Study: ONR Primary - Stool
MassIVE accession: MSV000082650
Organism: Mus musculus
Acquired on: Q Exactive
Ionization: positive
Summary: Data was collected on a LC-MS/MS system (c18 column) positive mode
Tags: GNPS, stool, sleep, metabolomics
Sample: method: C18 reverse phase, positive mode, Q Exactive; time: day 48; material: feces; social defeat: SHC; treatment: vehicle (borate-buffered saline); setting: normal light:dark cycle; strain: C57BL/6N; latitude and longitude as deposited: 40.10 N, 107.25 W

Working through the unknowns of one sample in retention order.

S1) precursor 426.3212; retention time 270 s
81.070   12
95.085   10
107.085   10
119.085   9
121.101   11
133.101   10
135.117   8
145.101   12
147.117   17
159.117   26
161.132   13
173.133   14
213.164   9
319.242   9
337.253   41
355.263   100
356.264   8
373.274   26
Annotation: Likely Muricholic acid, CC(CCC(=O)O)C1CCC2C3C(O)C(O)C4CC(O)CCC4(C)C3CCC12C (C24H40O5, [M+NH4]+). Class: Steroids and steroid derivatives.
Structure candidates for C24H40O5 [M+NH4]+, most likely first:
Muricholic acid, CC(CCC(=O)O)C1CCC2C3C(O)C(O)C4CC(O)CCC4(C)C3CCC12C 0.73
CC(CCC(=O)O)C1CCC2C3C(O)CC4CC(O)CCC4(C)C3C(O)CC12C 0.05
other 0.22
Assigned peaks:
373.274 = C24H37O3+
355.263 = C24H35O2+
337.253 = C24H33O+
213.164 = C16H21+
173.133 = C13H17+
161.132 = C12H17+
159.117 = C12H15+
147.117 = C11H15+
145.101 = C11H13+
135.117 = C10H15+
133.101 = C10H13+
121.101 = C9H13+
119.085 = C9H11+
107.085 = C8H11+
95.085 = C7H11+
81.070 = C6H9+

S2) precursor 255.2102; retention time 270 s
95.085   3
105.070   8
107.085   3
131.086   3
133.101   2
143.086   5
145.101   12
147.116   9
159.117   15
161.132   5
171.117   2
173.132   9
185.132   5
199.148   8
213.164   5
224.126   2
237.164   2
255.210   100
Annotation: Neutral losses: C3H6 to 213.164, C4H8 to 199.148. Low-mass fragments fit 173.132 C13H17+, 171.117 C13H15+, 161.132 C12H17+, 159.117 C12H15+, 147.116 C11H15+, 145.101 C11H13+, 143.086 C11H11+, 133.101 C10H13+, 131.086 C10H11+, 107.085 C8H11+, 105.070 C8H9+, 95.085 C7H11+.

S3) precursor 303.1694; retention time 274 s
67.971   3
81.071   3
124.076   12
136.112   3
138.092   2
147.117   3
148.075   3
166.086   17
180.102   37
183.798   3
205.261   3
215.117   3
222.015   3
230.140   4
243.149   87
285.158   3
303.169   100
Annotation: [M+H]+ of C17H22N2O3; a weak lead is CCC1=C(C)C(=O)NC1=Cc1[nH]c(C)c(CCC(=O)O)c1C or something close to it. Class: Tetrapyrroles and derivatives.
Structure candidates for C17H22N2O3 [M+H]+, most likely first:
CCC1=C(C)C(=O)NC1=Cc1[nH]c(C)c(CCC(=O)O)c1C 0.29
CCC1=C(CC)C(=Cc2[nH]cc(CCC(=O)O)c2C)NC1=O 0.05
CCC1=C(C)C(=O)NC1=Cc1cc(C)c(CCCC(=O)O)[nH]1 0.04
other 0.62
Assigned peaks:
303.169 = C17H23N2O3+ (precursor)
243.149 = C15H19N2O+
180.102 = C10H14NO2+
166.086 = C9H12NO2+
124.076 = C7H10NO+

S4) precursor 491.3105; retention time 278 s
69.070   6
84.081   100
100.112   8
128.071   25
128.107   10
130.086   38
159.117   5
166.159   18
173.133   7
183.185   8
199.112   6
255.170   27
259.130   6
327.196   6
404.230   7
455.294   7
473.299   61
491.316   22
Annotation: Tentative composition C27H43N2O6+. This scan alone may not settle the call.
Assigned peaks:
491.316 = C27H43N2O6+ (precursor)
473.299 = C27H41N2O5+
327.196 = C21H27O3+
255.170 = C13H23N2O3+
199.112 = C14H15O+
183.185 = C11H23N2+
173.133 = C13H17+
166.159 = C11H20N+
159.117 = C12H15+
130.086 = C6H12NO2+
128.107 = C7H14NO+
128.071 = C6H10NO2+
100.112 = C6H14N+
84.081 = C5H10N+
69.070 = C5H9+

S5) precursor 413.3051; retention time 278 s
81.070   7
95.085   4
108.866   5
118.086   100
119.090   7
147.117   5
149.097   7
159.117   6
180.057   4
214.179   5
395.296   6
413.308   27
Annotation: Composition C27H41O3+; not identified further. This scan alone may not settle the call. Much of the strong signal is not assigned to this ion.

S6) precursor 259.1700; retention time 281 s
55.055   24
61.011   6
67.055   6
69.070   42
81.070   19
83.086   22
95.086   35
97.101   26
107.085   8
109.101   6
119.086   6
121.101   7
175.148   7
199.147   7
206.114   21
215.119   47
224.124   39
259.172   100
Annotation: Low-mass fragments fit 121.101 C9H13+, 119.086 C9H11+, 109.101 C8H13+, 107.085 C8H11+, 97.101 C7H13+, 95.086 C7H11+, 83.086 C6H11+, 81.070 C6H9+, 69.070 C5H9+, 67.055 C5H7+, 55.055 C4H7+.

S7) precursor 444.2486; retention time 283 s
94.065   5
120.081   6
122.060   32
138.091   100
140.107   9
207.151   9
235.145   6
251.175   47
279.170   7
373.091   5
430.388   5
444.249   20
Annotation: Formula candidates: C24H34N3O5+ 0.80. The first would be C24H33N3O5 as [M+H]+. If C24H34N3O5+: main product ions: 279.170 C15H23N2O3+, 251.175 C14H23N2O2+, 235.145 C13H19N2O2+, 140.107 C8H14NO+, 138.091 C8H12NO+, 122.060 C7H8NO+, 120.081 C8H10N+, 94.065 C6H8N+.

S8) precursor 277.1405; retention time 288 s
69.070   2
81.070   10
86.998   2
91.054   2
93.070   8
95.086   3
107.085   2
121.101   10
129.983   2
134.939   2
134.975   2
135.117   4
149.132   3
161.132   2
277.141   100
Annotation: Ion C14H22NaO4+, likely [M+Na]+ of C14H22O4; structure open. This scan alone may not settle the call.
Assigned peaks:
277.141 = C14H22NaO4+ (precursor)
161.132 = C12H17+
149.132 = C11H17+
135.117 = C10H15+
121.101 = C9H13+
107.085 = C8H11+
95.086 = C7H11+
93.070 = C7H9+
91.054 = C7H7+
81.070 = C6H9+
69.070 = C5H9+

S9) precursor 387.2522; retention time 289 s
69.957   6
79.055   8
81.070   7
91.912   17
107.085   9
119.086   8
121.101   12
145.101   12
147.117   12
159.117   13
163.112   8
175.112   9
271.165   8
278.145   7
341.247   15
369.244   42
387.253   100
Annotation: Composition C24H35O4+; not identified further. Class: Steroids and steroid derivatives.
Structure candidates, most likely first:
CC(CCC(=O)O)C1CCC2C3C(=O)C=C4C=C(O)CCC4(C)C3CCC12C as [M+H]+ 0.07
6,7-diketolithocholic acid, CC(CCC(=O)O)C1CCC2C3C(=O)C(=O)C4CC(O)CCC4(C)C3CCC12C as [M+H-H2O]+ 0.04
7,12-Dioxochol-5-en-24-oic Acid, CC(CCC(=O)O)C1CCC2C3C(=O)C=C4CCCCC4(C)C3CC(=O)C12C as [M+H]+ 0.04
other 0.85
Assigned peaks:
387.253 = C24H35O4+ (precursor)
341.247 = C23H33O2+
175.112 = C12H15O+
163.112 = C11H15O+
159.117 = C12H15+
147.117 = C11H15+
145.101 = C11H13+
121.101 = C9H13+
119.086 = C9H11+
107.085 = C8H11+
81.070 = C6H9+
79.055 = C6H7+

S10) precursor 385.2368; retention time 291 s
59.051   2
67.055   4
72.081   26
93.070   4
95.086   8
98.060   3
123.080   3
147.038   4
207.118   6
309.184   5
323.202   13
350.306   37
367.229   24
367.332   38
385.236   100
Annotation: Composition C24H33O4+; not identified further. This scan alone may not settle the call.

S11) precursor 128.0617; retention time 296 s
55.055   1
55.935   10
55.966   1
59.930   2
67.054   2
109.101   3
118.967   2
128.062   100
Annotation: Reads as inorganic or metal-containing ion. This scan alone may not settle the call.

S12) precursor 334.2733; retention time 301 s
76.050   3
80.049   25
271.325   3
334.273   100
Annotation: Tentative composition C21H36NO2+.
Assigned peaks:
334.273 = C21H36NO2+ (precursor)
80.049 = C5H6N+

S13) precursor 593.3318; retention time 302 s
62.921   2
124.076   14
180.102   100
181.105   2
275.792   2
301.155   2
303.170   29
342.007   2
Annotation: [M+H]+ of C33H44N4O6; best candidate, uncertain: Urobilinogen, CCC1=C(C)C(Cc2[nH]c(Cc3[nH]c(CC4NC(=O)C(C)=C4CC)c(C)c3CCC(=O)O)c(CCC(=O)O)c2C)NC1=O. Class: Tetrapyrroles and derivatives.
Structure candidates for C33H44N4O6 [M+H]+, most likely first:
Urobilinogen, CCC1=C(C)C(Cc2[nH]c(Cc3[nH]c(CC4NC(=O)C(C)=C4CC)c(C)c3CCC(=O)O)c(CCC(=O)O)c2C)NC1=O 0.62
CCC1=C(C)C(Cc2[nH]c(Cc3[nH]c(CC4NC(=O)C(CC)=C4C)c(C)c3CCC(=O)O)c(CCC(=O)O)c2C)NC1=O 0.06
other 0.32
Assigned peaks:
303.170 = C17H23N2O3+
180.102 = C10H14NO2+
124.076 = C7H10NO+

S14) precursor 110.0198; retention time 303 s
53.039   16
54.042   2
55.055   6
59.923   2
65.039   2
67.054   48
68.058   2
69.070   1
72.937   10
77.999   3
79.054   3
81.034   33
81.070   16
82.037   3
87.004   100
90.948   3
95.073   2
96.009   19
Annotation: Probably not a sample metabolite as such: magnesium adduct ion, MgC2H4N3O+. This scan alone may not settle the call.

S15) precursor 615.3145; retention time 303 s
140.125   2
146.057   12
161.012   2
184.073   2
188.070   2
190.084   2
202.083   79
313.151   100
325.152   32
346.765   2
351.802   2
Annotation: Likely Urobilinogen, CCC1=C(C)C(Cc2[nH]c(Cc3[nH]c(CC4NC(=O)C(C)=C4CC)c(C)c3CCC(=O)O)c(CCC(=O)O)c2C)NC1=O (C33H44N4O6, [M+Na]+). Class: Tetrapyrroles and derivatives.
Structure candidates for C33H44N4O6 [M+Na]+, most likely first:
Urobilinogen, CCC1=C(C)C(Cc2[nH]c(Cc3[nH]c(CC4NC(=O)C(C)=C4CC)c(C)c3CCC(=O)O)c(CCC(=O)O)c2C)NC1=O 0.74
CCC1=C(C)C(Cc2[nH]c(Cc3[nH]c(CC4NC(=O)C(CC)=C4C)c(C)c3CCC(=O)O)c(CCC(=O)O)c2C)NC1=O 0.08
other 0.18
Assigned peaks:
325.152 = C17H22N2NaO3+
202.083 = C10H13NNaO2+
146.057 = C7H9NNaO+

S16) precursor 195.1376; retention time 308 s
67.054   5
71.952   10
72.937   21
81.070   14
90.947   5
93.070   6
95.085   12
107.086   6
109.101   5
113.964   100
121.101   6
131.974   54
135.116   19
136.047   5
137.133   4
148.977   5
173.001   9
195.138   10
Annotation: Ion C12H19O2+, likely [M+H]+ of C12H18O2; structure open. Much of the strong signal is not assigned to this ion.

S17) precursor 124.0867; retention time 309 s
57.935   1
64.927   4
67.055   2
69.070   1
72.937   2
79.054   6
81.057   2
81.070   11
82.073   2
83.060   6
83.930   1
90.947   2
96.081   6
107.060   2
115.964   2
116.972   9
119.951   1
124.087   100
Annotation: Composition C6H10N3+; not identified further.

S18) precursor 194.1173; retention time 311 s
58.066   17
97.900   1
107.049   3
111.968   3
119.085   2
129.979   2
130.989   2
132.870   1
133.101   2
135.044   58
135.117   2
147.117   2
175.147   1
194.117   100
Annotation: [M]+ of C11H16NO2; best candidate, uncertain: (4-carboxyphenyl)methyl-trimethylazanium, C[N+](C)(C)Cc1ccc(C(=O)O)cc1.
Structure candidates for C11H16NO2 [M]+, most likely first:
(4-carboxyphenyl)methyl-trimethylazanium, C[N+](C)(C)Cc1ccc(C(=O)O)cc1 0.58
(3-carboxyphenyl)methyl-trimethylazanium, C[N+](C)(C)Cc1cccc(C(=O)O)c1 0.06
other 0.36
Assigned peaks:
194.117 = C11H16NO2+ (precursor)
135.044 = C8H7O2+
107.049 = C7H7O+
58.066 = C3H8N+

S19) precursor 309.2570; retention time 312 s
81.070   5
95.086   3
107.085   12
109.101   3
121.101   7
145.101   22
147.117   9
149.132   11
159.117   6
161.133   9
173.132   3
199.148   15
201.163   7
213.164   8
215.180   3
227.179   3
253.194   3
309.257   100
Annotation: Composition C23H33+; not identified further. This scan alone may not settle the call.
Assigned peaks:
309.257 = C23H33+ (precursor)
253.194 = C19H25+
227.179 = C17H23+
215.180 = C16H23+
213.164 = C16H21+
201.163 = C15H21+
199.148 = C15H19+
173.132 = C13H17+
161.133 = C12H17+
159.117 = C12H15+
149.132 = C11H17+
147.117 = C11H15+
145.101 = C11H13+
121.101 = C9H13+
109.101 = C8H13+
107.085 = C8H11+
95.086 = C7H11+
81.070 = C6H9+

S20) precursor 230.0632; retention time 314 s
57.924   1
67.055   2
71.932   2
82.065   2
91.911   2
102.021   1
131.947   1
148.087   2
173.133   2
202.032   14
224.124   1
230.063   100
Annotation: Composition C13H12NOS+; not identified further. This scan alone may not settle the call.
Structure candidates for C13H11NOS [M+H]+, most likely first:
CCN1C(=O)c2cccc3c(S)ccc1c23 (in silico) 0.12
other 0.88
Assigned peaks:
230.063 = C13H12NOS+ (precursor)
202.032 = C11H8NOS+
82.065 = C5H8N+
67.055 = C5H7+

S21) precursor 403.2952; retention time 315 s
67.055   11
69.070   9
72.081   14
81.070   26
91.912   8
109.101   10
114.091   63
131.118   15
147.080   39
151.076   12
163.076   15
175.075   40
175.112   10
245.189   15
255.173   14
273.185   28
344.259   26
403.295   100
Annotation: Tentative composition C24H39N2O3+.
Assigned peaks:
403.295 = C24H39N2O3+ (precursor)
344.259 = C22H34NO2+
273.185 = C18H25O2+
255.173 = C18H23O+
175.112 = C12H15O+
175.075 = C11H11O2+
163.076 = C10H11O2+
151.076 = C9H11O2+
147.080 = C10H11O+
131.118 = C6H15N2O+
114.091 = C6H12NO+
109.101 = C8H13+
81.070 = C6H9+
72.081 = C4H10N+
69.070 = C5H9+
67.055 = C5H7+

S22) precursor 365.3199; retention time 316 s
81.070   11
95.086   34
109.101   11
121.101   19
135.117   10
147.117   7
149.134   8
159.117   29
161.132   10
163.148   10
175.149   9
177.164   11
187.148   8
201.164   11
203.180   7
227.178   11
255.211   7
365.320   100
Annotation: Tentative composition C27H41+.
Assigned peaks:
365.320 = C27H41+ (precursor)
255.211 = C19H27+
203.180 = C15H23+
201.164 = C15H21+
187.148 = C14H19+
177.164 = C13H21+
175.149 = C13H19+
163.148 = C12H19+
161.132 = C12H17+
159.117 = C12H15+
147.117 = C11H15+
135.117 = C10H15+
121.101 = C9H13+
109.101 = C8H13+
95.086 = C7H11+
81.070 = C6H9+

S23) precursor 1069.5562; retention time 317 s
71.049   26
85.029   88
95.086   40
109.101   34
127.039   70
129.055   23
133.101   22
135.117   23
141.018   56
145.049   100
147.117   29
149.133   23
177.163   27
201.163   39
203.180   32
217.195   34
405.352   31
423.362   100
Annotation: Likely Soyasaponin bg, CC1=C(O)C(=O)CC(OC2CC(C)(C)CC3C4=CCC5C6(C)CCC(OC7OC(C(=O)O)C(O)C(O)C7OC7OC(CO)C(O)C(O)C7OC7OC(C)C(O)C(O)C7O)C(C)(CO)C6CCC5(C)C4(C)CCC23C)O1 or a close isomer (C54H84O21, [M+H]+).
Structure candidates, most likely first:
Soyasaponin bg, CC1=C(O)C(=O)CC(OC2CC(C)(C)CC3C4=CCC5C6(C)CCC(OC7OC(C(=O)O)C(O)C(O)C7OC7OC(CO)C(O)C(O)C7OC7OC(C)C(O)C(O)C7O)C(C)(CO)C6CCC5(C)C4(C)CCC23C)O1 as [M+H]+ 0.21
Primulic acid, CC1OC(OC2C(OC3CCC4(C)C(CCC5(C)C4CC=C4C6CC(C)(C)CCC6(CO)C(O)CC45C)C3(C)C)OC(C(=O)O)C(OC3OC(COC4OC(CO)C(O)C(O)C4O)C(O)C(O)C3O)C2O)C(O)C(O)C1O as [M+H-2H2O]+ 0.03
other 0.76
Assigned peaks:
423.362 = C30H47O+
405.352 = C30H45+
217.195 = C16H25+
203.180 = C15H23+
201.163 = C15H21+
177.163 = C13H21+
149.133 = C11H17+
147.117 = C11H15+
145.049 = C6H9O4+
141.018 = C6H5O4+
135.117 = C10H15+
133.101 = C10H13+
129.055 = C6H9O3+
127.039 = C6H7O3+
109.101 = C8H13+
95.086 = C7H11+
85.029 = C4H5O2+
71.049 = C4H7O+

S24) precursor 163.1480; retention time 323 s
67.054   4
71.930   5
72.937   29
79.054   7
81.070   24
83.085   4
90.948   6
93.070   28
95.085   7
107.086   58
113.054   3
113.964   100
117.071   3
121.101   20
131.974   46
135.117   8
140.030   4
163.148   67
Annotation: Composition C12H19+; not identified further. This scan alone may not settle the call.

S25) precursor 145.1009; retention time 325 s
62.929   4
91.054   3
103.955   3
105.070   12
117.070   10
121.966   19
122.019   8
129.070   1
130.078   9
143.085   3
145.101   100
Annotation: Composition C11H13+; not identified further.
